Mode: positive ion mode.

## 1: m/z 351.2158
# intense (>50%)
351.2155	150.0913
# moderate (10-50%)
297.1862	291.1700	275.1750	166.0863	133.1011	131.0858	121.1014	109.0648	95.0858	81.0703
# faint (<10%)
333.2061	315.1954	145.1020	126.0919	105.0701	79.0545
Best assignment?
Likely formula C20H30O5 ([M+H]+, ion C20H31O5+). RT = 3.9 min

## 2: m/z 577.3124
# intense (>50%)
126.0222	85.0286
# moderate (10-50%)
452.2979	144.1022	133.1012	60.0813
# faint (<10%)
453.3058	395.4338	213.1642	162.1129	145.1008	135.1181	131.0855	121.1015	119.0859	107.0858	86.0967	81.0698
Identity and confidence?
Fragments with one fitting formula: 162.1129 C7H16NO3+, 145.1008 C11H13+, 144.1022 C7H14NO2+, 133.1012 C10H13+, 131.0855 C10H11+, 121.1015 C9H13+, 119.0859 C9H11+, 107.0858 C8H11+, 86.0967 C5H12N+, 85.0286 C4H5O2+, 81.0698 C6H9+, 60.0813 C3H10N+. RT = 4.0 min

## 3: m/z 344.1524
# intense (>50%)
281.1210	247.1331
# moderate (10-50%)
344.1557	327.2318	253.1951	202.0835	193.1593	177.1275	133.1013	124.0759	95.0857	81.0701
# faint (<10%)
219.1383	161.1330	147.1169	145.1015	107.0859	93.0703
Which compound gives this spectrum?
Tentative composition C16H26NO5S+. This scan alone may not settle the call. RT = 4.0 min.
Fragment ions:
  344.1557 = C16H26NO5S+ (precursor)
  281.1210 = C15H21O3S+
  247.1331 = C15H19O3+
  219.1383 = C14H19O2+
  193.1593 = C13H21O+
  177.1275 = C12H17O+
  161.1330 = C12H17+
  147.1169 = C11H15+
  145.1015 = C11H13+
  133.1013 = C10H13+
  124.0759 = C7H10NO+
  107.0859 = C8H11+
  95.0857 = C7H11+
  93.0703 = C7H9+
  81.0701 = C6H9+

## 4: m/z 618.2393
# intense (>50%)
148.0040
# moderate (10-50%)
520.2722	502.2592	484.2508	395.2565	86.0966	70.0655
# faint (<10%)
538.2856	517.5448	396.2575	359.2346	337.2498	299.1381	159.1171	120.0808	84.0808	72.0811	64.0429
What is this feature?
Tentatively 3-Sulfocholyltaurine, CC(CCC(=O)NCCS(=O)(=O)O)C1CCC2C3C(O)CC4CC(OS(=O)(=O)O)CCC4(C)C3CC(O)C12C or a related isomer (C26H45NO10S2, [M+Na]+). Class: Steroids and steroid derivatives. RT = 4.0 min.
Fragment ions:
  520.2722 = C26H43NNaO6S+
  86.0966 = C5H12N+
  72.0811 = C4H10N+
  70.0655 = C4H8N+
Structure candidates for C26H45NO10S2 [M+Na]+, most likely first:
  3-Sulfocholyltaurine, CC(CCC(=O)NCCS(=O)(=O)O)C1CCC2C3C(O)CC4CC(OS(=O)(=O)O)CCC4(C)C3CC(O)C12C, p=0.14
  CC(CCC(=O)NCCS(=O)(=O)O)C1CCC2C3C(OS(=O)(=O)O)CC4CC(O)CCC4(C)C3CC(O)C12C, p=0.09
  CC(CCC(=O)NCCS(=O)(=O)O)C1CCC2C3C(OS(=O)(=O)O)C(O)C4CC(O)CCC4(C)C3CCC12C, p=0.07
  not listed, p=0.70

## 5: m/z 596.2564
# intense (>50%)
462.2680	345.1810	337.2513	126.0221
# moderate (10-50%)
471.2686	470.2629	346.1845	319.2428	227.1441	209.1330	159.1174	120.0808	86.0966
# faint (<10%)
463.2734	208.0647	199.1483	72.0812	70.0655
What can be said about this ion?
Tentatively 3-Sulfocholyltaurine, CC(CCC(=O)NCCS(=O)(=O)O)C1CCC2C3C(O)CC4CC(OS(=O)(=O)O)CCC4(C)C3CC(O)C12C or a related isomer (C26H45NO10S2, [M+H]+). Class: Steroids and steroid derivatives. RT = 4.0 min.
Fragment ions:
  462.2680 = C22H40NO9+
  319.2428 = C24H31+
  227.1441 = C16H19O+
  209.1330 = C16H17+
  208.0647 = C7H14NO4S+
  199.1483 = C15H19+
  159.1174 = C12H15+
  126.0221 = C2H8NO3S+
  120.0808 = C8H10N+
  86.0966 = C5H12N+
  72.0812 = C4H10N+
  70.0655 = C4H8N+

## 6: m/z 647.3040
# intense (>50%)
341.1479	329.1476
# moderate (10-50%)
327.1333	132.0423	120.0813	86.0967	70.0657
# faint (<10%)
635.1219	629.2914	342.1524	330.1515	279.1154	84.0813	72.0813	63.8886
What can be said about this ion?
Tentative composition C33H44N4NaO8+. This ion alone may not settle the call. RT = 4.0 min.
Fragment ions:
  341.1479 = C17H22N2NaO4+
  329.1476 = C16H22N2NaO4+
  327.1333 = C18H19N2O4+
  132.0423 = C6H7NNaO+
  120.0813 = C8H10N+
  86.0967 = C5H12N+
  84.0813 = C5H10N+
  72.0813 = C4H10N+
  70.0657 = C4H8N+

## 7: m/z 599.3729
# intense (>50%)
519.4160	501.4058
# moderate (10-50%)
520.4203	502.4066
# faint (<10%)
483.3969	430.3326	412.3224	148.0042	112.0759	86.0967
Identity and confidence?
Likely formula C31H54N2O7S ([M+H]+, ion C31H55N2O7S+). RT = 4.0 min.
Fragment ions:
  519.4160 = C31H55N2O4+
  501.4058 = C31H53N2O3+
  483.3969 = C28H55N2O2S+
  430.3326 = C27H44NO3+
  412.3224 = C27H42NO2+
  112.0759 = C6H10NO+

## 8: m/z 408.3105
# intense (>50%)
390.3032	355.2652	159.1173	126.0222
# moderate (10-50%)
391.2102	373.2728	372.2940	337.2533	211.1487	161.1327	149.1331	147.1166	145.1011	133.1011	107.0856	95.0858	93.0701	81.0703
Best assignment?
Mass differences fit H2O + NH3 to 373.2728. Fragments with one fitting formula: 161.1327 C12H17+, 159.1173 C12H15+, 149.1331 C11H17+, 147.1166 C11H15+, 145.1011 C11H13+, 133.1011 C10H13+, 107.0856 C8H11+, 95.0858 C7H11+, 93.0701 C7H9+, 81.0703 C6H9+. RT = 4.0 min

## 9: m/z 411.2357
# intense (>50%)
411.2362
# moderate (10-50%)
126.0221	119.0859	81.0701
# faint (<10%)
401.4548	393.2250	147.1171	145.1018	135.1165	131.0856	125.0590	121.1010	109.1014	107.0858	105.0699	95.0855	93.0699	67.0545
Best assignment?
Mass differences fit H2O to 393.2250. Fragments with one fitting formula: 147.1171 C11H15+, 145.1018 C11H13+, 135.1165 C10H15+, 131.0856 C10H11+, 121.1010 C9H13+, 119.0859 C9H11+, 109.1014 C8H13+, 107.0858 C8H11+, 105.0699 C8H9+, 95.0855 C7H11+, 93.0699 C7H9+, 81.0701 C6H9+, 67.0545 C5H7+. RT = 4.0 min

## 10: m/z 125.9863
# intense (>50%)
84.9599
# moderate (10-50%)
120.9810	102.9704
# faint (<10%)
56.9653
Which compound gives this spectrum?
Likely calcium adduct ion: CaC3H4NO2+. RT = 4.0 min

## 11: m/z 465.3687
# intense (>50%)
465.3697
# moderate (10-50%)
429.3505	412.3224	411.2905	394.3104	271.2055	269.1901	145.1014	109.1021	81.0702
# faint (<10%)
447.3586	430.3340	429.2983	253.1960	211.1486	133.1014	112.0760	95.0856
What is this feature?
Tentative composition C27H49N2O4+. RT = 4.0 min.
Fragment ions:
  465.3697 = C27H49N2O4+ (precursor)
  447.3586 = C27H47N2O3+
  412.3224 = C27H42NO2+
  394.3104 = C27H40NO+
  253.1960 = C19H25+
  211.1486 = C16H19+
  145.1014 = C11H13+
  133.1014 = C10H13+
  112.0760 = C6H10NO+
  109.1021 = C8H13+
  95.0856 = C7H11+
  81.0702 = C6H9+
Structure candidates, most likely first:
  1,3-diaminopropane-CA, CC(CCC(=O)NCCCN)C1CCC2C3C(O)CC4CC(O)CCC4(C)C3CC(O)C12C as [M+H]+, p=0.20
  C=CCNC(=O)CCC(C)C1CCC2C3C(O)CC4CC(O)CCC4(C)C3CC(O)C12C as [M+NH4]+, p=0.07
  not listed, p=0.73

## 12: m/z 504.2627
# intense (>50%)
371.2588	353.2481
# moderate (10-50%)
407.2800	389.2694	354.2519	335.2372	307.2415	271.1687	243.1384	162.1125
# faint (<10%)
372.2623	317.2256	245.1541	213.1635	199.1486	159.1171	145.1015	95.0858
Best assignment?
Likely formula C24H38O8S ([M+NH4]+, ion C24H42NO8S+). RT = 4.0 min

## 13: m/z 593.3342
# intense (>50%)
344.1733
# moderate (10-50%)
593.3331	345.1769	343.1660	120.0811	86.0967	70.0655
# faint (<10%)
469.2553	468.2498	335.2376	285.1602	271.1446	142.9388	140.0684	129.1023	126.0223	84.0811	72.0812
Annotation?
Likely formula C33H44N4O6 ([M+H]+, ion C33H45N4O6+). Class: Tetrapyrroles and derivatives. RT = 4.1 min.
Fragment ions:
  593.3331 = C33H45N4O6+ (precursor)
  468.2498 = C26H34N3O5+
  344.1733 = C19H24N2O4+•
  343.1660 = C19H23N2O4+
  120.0811 = C8H10N+
  86.0967 = C5H12N+
  70.0655 = C4H8N+
Structure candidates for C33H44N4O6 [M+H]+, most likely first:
  CCC1=C(C)C(Cc2[nH]c(C=C3N=C(CC4NC(=O)C(C)C4CC)C(C)=C3CCC(=O)O)c(CCC(=O)O)c2C)NC1=O (in silico), p=0.16
  not listed, p=0.84

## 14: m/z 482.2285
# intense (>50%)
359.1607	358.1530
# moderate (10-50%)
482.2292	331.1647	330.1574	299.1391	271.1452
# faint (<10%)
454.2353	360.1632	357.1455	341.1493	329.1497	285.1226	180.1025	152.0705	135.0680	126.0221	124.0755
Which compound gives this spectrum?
Likely formula C26H31N3O6 ([M+H]+, ion C26H32N3O6+). Class: Tetrapyrroles and derivatives. RT = 4.1 min.
Fragment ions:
  482.2292 = C26H32N3O6+ (precursor)
  454.2353 = C25H32N3O5+
  359.1607 = C19H23N2O5+
  358.1530 = C19H22N2O5+•
  341.1493 = C19H21N2O4+
  331.1647 = C18H23N2O4+
  330.1574 = C18H22N2O4+•
  329.1497 = C18H21N2O4+
  299.1391 = C17H19N2O3+
  285.1226 = C16H17N2O3+
  271.1452 = C16H19N2O2+
  152.0705 = C8H10NO2+
  124.0755 = C7H10NO+

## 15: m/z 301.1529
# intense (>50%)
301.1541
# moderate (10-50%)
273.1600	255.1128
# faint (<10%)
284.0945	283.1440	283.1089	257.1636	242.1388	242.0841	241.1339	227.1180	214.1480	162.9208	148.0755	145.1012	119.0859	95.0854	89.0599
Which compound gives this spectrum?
Mass differences fit CO2 to 257.1636. Fragments with one fitting formula: 145.1012 C11H13+, 119.0859 C9H11+, 95.0854 C7H11+, 89.0599 C4H9O2+. RT = 4.1 min
